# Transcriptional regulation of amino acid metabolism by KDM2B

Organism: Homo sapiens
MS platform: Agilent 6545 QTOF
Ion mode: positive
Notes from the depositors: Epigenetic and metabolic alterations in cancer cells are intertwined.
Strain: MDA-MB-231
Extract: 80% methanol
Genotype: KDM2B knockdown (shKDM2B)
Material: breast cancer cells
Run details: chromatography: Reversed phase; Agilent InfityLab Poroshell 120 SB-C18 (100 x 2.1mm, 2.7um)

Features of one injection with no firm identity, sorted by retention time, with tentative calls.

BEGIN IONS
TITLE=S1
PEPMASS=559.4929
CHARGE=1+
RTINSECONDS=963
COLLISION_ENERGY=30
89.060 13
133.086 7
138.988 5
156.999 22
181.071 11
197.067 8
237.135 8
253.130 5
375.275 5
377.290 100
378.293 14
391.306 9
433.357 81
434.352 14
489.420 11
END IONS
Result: Small ions: 133.086 C6H13O3+, 89.060 C4H9O2+. Formula: undetermined. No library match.

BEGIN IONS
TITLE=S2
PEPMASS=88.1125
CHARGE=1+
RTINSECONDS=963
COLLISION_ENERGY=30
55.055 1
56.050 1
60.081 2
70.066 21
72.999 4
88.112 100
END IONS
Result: Small ions: 60.081 C3H10N+. Formula: undetermined. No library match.

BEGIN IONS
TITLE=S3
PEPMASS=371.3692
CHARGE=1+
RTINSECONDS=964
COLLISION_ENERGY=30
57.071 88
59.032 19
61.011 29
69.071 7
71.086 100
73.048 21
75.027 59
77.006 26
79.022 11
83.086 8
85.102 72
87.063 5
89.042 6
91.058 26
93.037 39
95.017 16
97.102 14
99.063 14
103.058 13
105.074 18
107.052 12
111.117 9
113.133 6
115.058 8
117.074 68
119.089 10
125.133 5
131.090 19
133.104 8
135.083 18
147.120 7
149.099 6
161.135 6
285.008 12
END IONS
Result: Small ions: 113.133 C8H17+, 111.117 C8H15+, 97.102 C7H13+, 85.102 C6H13+, 83.086 C6H11+, 71.086 C5H11+, 69.071 C5H9+. Formula: undetermined. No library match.
